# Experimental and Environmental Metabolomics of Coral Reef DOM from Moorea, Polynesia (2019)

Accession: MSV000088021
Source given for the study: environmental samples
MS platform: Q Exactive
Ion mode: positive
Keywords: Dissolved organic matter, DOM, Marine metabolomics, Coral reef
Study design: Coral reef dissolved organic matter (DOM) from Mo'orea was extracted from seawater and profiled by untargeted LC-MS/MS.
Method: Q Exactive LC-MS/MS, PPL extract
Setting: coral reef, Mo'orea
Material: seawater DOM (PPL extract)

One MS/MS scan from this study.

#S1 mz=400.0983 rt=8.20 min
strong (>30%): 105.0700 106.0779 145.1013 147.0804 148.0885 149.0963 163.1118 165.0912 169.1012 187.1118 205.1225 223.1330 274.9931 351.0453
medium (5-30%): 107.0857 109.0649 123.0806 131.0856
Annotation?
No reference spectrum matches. Ranked ion formulas (unconfirmed): C17H23NO6PS+ 0.72; C15H18N3O10+ 0.12; C18H23ClNO5S+ 0.09. The first would be C17H22NO6PS as [M+H]+. If C17H23NO6PS+: fragment formulas: 351.0453 C16H16O5PS+, 223.1330 C13H19O3+, 205.1225 C13H17O2+, 187.1118 C13H15O+, 169.1012 C13H13+, 165.0912 C10H13O2+, 163.1118 C11H15O+, 149.0963 C10H13O+, 147.0804 C10H11O+, 145.1013 C11H13+, 131.0856 C10H11+, 109.0649 C7H9O+, 107.0857 C8H11+, 105.0700 C8H9+.
